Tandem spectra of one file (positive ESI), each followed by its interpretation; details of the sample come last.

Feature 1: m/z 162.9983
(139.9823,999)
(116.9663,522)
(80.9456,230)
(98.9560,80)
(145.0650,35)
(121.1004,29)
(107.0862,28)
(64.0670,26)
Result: Reads as inorganic or metal-containing ion. Estimated probability 0.80. It comes off at 4.5 min.

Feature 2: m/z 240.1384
(105.0702,999) <C8H9+ (*CCc1ccccc1)>
(122.0966,369) <C8H12N+ (*NCCc1ccccc1)>
(91.0546,240) <C7H7+ benzyl/tropylium>
(240.1383,113) <precursor>
(220.1700,38)
(136.0750,13)
(158.1538,12)
Result: [M+H]+ of C16H17NO, probably 2-phenyl-N-(2-phenylethyl)acetamide, O=C(Cc1ccccc1)NCCc1ccccc1. Class: Benzene and substituted derivatives. Estimated probability 0.72. It comes off at 4.5 min.
Candidates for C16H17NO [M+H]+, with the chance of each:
2-phenyl-N-(2-phenylethyl)acetamide, O=C(Cc1ccccc1)NCCc1ccccc1 (0.72)
other (0.28)

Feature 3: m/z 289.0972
(185.0709,999) <C11H9N2O+>
(213.0659,344) <C12H9N2O2+ (loss of C6H4)>
(289.0963,296) <precursor>
(167.0606,116) <C11H7N2+>
(90.9770,77)
(224.8643,64)
(166.0975,57)
(124.0863,53)
(204.7577,47)
(239.8607,45)
(208.1758,42)
Result: Tentatively Eudistomin y1, O=C(c1ccc(O)cc1)c1nccc2c1[nH]c1ccccc12 (C18H12N2O2, [M+H]+). Estimated probability 0.52. It comes off at 4.6 min.
Candidates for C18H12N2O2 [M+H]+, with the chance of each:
Eudistomin y1, O=C(c1ccc(O)cc1)c1nccc2c1[nH]c1ccccc12 (0.52)
other (0.48)

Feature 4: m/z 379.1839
(105.0702,999) <C8H9+>
(379.1835,453) <precursor>
(227.1178,178) <C14H15N2O+>
(217.0972,100)
(173.1075,51) <C11H13N2+>
(275.1216,38)
(103.0546,24)
(79.0548,24)
Result: Ion C23H27N2OS+, likely [M+H]+ of C23H26N2OS; structure open. Estimated probability 0.75. It comes off at 4.6 min.

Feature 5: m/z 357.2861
(357.2861,999) <precursor>
(158.0920,563) <C6H12N3O2+>
(70.0658,375) <C4H8N+>
(175.1192,374) <C6H15N4O2+>
(116.0708,260) <C5H10NO2+>
(298.2372,206) <C17H32NO3+ (loss of CH5N3)>
(115.0865,165) <C5H11N2O+>
(340.2591,163) <C18H34N3O3+ (loss of NH3)>
(112.0867,133) <C5H10N3+>
(57.0705,92) <C4H9+>
(60.0562,85)
(130.0971,58) <C5H12N3O+>
(114.1026,55) <C5H12N3+>
(297.2550,50)
(74.0968,47) <C4H12N+>
(72.0813,46) <C4H10N+>
Result: Tentatively Arg-C12:0, CCCCCCCCCCCC(=O)NC(CCCNC(=N)N)C(=O)O or a related isomer (C18H36N4O3, [M+H]+). Class: Carboxylic acids and derivatives. Estimated probability 0.67. It comes off at 4.6 min.
Candidates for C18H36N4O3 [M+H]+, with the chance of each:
Arg-C12:0, CCCCCCCCCCCC(=O)NC(CCCNC(=N)N)C(=O)O (0.67)
other (0.33)

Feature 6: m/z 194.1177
(194.1176,999) <precursor>
(135.0442,799) <C8H7O2+ (loss of C3H9N)>
(58.0659,337) <C3H8N+>
(170.9727,128)
(141.9702,104)
(142.9782,75)
(107.0495,59) <C7H7O+ (loss of C4H9NO)>
(149.0591,57) <C9H9O2+ (loss of C2H7N)>
(78.9397,45)
(82.9335,39)
(53.0001,34)
Result: Tentatively (4-carboxyphenyl)methyl-trimethylazanium, C[N+](C)(C)Cc1ccc(C(=O)O)cc1 (C11H16NO2, [M]+). Estimated probability 0.55. It comes off at 4.6 min.
Candidates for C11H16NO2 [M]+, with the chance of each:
(4-carboxyphenyl)methyl-trimethylazanium, C[N+](C)(C)Cc1ccc(C(=O)O)cc1 (0.55)
(3-carboxyphenyl)methyl-trimethylazanium, C[N+](C)(C)Cc1cccc(C(=O)O)c1 (0.06)
other (0.39)

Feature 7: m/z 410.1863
(130.0652,999) <C9H8N+>
(121.0649,806) <C8H9O+>
(245.1073,613) <C17H13N2+>
(144.0445,483) <C9H6NO+>
(148.0757,370) <C9H10NO+>
(293.1284,312) <C18H17N2O2+>
(136.0755,287) <C8H10NO+>
(273.1021,254) <C18H13N2O+>
(410.1873,253) <precursor>
(176.0701,200) <C10H10NO2+>
(248.1058,158)
(173.0704,128) <C10H9N2O+>
(211.0867,116) <C13H11N2O+>
(146.0603,102) <C9H8NO+>
(236.1067,96) <C16H14NO+>
(261.1017,68) <C17H13N2O+>
(265.1343,53) <C17H17N2O+>
(93.0700,47) <C7H9+>
(305.1286,40) <C19H17N2O2+>
(187.0874,35)
(290.1286,31)
(119.0494,29)
Result: Ion C26H24N3O2+, likely [M+H]+ of C26H23N3O2; structure open. Estimated probability 0.83. It comes off at 4.6 min.

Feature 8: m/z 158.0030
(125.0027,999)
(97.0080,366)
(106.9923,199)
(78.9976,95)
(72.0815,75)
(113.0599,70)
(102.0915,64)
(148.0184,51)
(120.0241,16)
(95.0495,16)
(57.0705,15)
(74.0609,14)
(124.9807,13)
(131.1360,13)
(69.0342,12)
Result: No annotation. It comes off at 4.7 min.

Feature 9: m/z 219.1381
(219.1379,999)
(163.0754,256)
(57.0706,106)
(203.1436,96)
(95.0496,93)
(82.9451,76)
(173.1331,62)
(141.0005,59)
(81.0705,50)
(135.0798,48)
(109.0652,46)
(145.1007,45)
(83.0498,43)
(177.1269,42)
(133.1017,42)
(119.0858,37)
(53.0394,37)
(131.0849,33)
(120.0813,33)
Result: Mass differences fit C2H2O to 177.1269, CH2O2 to 173.1331, C4H8 to 163.0754. Low-mass fragments fit 173.1331 C13H17+, 133.1017 C10H13+, 119.0858 C9H11+, 109.0652 C7H9O+, 95.0496 C6H7O+. It comes off at 4.7 min.

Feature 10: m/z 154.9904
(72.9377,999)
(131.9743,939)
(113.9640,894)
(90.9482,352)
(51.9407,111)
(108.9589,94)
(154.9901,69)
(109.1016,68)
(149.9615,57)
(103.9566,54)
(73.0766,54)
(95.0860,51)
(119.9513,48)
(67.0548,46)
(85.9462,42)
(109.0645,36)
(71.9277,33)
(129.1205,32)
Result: Reads as inorganic or metal-containing ion. Estimated probability 0.80. It comes off at 4.8 min.

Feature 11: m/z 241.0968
(241.0969,999) <precursor>
(108.0686,471) <C6H8N2+•>
(123.0554,357) <C6H7N2O+>
(105.0337,182) <C7H5O+>
(213.1021,170) <C13H13N2O+ (loss of CO)>
(224.8743,64)
(134.9414,44)
(56.9042,43)
(63.0124,43)
(107.0609,41) <C6H7N2+>
Result: Ion C14H13N2O2+, likely [M+H]+ of C14H12N2O2; structure open. Estimated probability 0.84. It comes off at 4.9 min.
Candidates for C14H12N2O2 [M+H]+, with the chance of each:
1-(3,4-diaminophenyl)-2-phenylethane-1,2-dione, Nc1ccc(C(=O)C(=O)c2ccccc2)cc1N (0.41)
1-(3,5-diaminophenyl)-2-phenylethane-1,2-dione, Nc1cc(N)cc(C(=O)C(=O)c2ccccc2)c1 (0.12)
other (0.47)

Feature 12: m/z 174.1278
(174.1278,999) <precursor>
(132.0807,245) <C9H10N+ (loss of C3H6)>
(159.1042,103) <C11H13N+•>
(118.0654,86) <C8H8N+ (loss of C4H8)>
(144.0809,37) <C10H10N+ (loss of C2H6)>
(145.0886,36) <C10H11N+•>
(158.0963,30) <C11H12N+ (loss of CH4)>
(57.0342,24)
(106.0655,21) <C7H8N+ (loss of C5H8)>
(169.0346,19)
(128.8946,18)
(151.8689,18)
(57.0705,17) <C4H9+>
(139.1487,17)
(151.9373,16)
Result: [M+H]+ of C12H15N, probably 2,2,4-Trimethyl-1,2-dihydroquinoline, CC1=CC(C)(C)Nc2ccccc21. Class: Quinolines and derivatives. Estimated probability 0.85. It comes off at 4.9 min.
Candidates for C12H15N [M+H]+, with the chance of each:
2,2,4-Trimethyl-1,2-dihydroquinoline, CC1=CC(C)(C)Nc2ccccc21 (0.85)
other (0.15)

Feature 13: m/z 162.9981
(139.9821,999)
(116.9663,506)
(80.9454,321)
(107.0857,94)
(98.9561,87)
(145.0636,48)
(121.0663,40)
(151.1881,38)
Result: Reads as inorganic or metal-containing ion. Estimated probability 0.80. It comes off at 5.0 min.

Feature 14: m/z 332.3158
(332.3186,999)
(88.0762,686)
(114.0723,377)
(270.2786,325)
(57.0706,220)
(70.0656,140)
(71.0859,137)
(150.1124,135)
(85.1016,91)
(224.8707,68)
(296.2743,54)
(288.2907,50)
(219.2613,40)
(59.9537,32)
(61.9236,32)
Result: Low-mass fragments fit 150.1124 C6H16NO3+, 88.0762 C4H10NO+, 85.1016 C6H13+, 71.0859 C5H11+, 70.0656 C4H8N+. Possible markers: 70.0656 (proline immonium). It comes off at 5.0 min.

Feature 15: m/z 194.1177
(194.1175,999) <precursor>
(135.0441,855) <C8H7O2+ (loss of C3H9N)>
(58.0658,226) <C3H8N+>
(141.9699,144)
(170.9730,119)
(142.9773,78)
(82.9337,74)
(130.9582,64)
(149.0601,60) <C9H9O2+ (loss of C2H7N)>
(134.0610,53) <C8H8NO+ (loss of C3H8O)>
(142.8945,46)
(63.0499,45)
Result: The ion is C11H16NO2+. This scan alone may not settle the call. Estimated probability 0.98. It comes off at 5.0 min.

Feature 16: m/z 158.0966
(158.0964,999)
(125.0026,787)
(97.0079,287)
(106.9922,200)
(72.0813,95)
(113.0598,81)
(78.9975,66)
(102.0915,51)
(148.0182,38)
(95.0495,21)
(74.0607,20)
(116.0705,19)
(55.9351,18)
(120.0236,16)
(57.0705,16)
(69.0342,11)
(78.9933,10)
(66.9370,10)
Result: Not annotated. It comes off at 5.0 min.

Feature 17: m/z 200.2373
(105.0702,999)
(57.0705,924) <C4H9+>
(71.0861,638) <C5H11+>
(200.2370,442) <precursor>
(85.1018,327) <C6H13+>
(74.0970,326) <C4H12N+>
(172.1119,323)
(75.1001,180)
(100.0752,73)
(85.1067,71)
Result: The ion is C13H30N+. Class: Organonitrogen compounds. Estimated probability 1.00. It comes off at 5.1 min.

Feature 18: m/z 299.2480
(299.2479,999) <precursor>
(105.0702,424) <C8H9+>
(164.2150,36)
(78.0772,32)
(144.8883,30)
(72.9845,26)
Result: Ion formula probably C20H31N2+. Estimated probability 0.81. It comes off at 5.1 min.

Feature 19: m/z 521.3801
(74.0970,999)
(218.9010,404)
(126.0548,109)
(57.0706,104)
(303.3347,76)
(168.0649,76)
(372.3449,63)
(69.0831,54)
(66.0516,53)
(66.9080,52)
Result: Low-mass fragments fit 126.0548 C6H8NO2+, 74.0970 C4H12N+. It comes off at 5.2 min.

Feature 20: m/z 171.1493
(89.0714,999) <C3H9N2O+ (loss of C6H10)>
(72.0450,867) <C3H6NO+ (loss of C6H13N)>
(171.1492,812) <precursor>
(83.0861,237) <C6H11+ (loss of C3H8N2O)>
(55.0549,106) <C4H7+>
(69.0706,30)
(86.0963,24)
(72.0814,21)
(114.0916,18)
(147.9466,18)
(50.0235,16)
(144.8527,15)
(64.9795,14)
(121.1259,14)
Result: Ion C9H19N2O+, likely [M+H]+ of C9H18N2O; structure open. Estimated probability 0.90. It comes off at 5.2 min.
Candidates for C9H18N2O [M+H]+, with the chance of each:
3-Cyclohexyl-1,1-dimethylurea, CN(C)C(=O)NC1CCCCC1 (0.28)
other (0.72)

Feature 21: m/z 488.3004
(74.0970,999) <C4H12N+>
(119.0857,268) <C9H11+>
(57.0705,100) <C4H9+>
(135.0806,52) <C9H11O+>
(107.0854,13)
(69.0339,12)
Result: Ion formula probably C28H42NO6+. This scan alone may not settle the call. Estimated probability 0.72. It comes off at 5.3 min.

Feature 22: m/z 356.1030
(310.0972,999) <C20H12N3O+ (loss of CH2O2)>
(356.1035,320) <precursor>
(328.1080,254) <C20H14N3O2+ (loss of CO)>
(282.1022,211) <C19H12N3+ (loss of C2H2O3)>
(204.0632,86)
(205.0664,63)
(229.0609,50) <C12H9N2O3+>
(224.8862,45)
(74.0969,38)
(257.0560,24)
Result: [M+H]+ of C21H13N3O3, probably Pityriacitrin B, O=C(O)c1cc2c([nH]c3ccccc32)c(C(=O)c2c[nH]c3ccccc23)n1. Class: Harmala alkaloids. Estimated probability 0.73. It comes off at 5.3 min.
Candidates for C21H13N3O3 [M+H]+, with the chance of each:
Pityriacitrin B, O=C(O)c1cc2c([nH]c3ccccc32)c(C(=O)c2c[nH]c3ccccc23)n1 (0.73)
other (0.27)

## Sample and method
Organism: Escherichia coli
MS platform: Q Exactive HF
Preparation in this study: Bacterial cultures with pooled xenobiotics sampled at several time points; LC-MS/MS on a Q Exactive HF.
Method: Q Exactive HF
Treatment: control (no xenobiotics)
Time: time point 7
Dataset: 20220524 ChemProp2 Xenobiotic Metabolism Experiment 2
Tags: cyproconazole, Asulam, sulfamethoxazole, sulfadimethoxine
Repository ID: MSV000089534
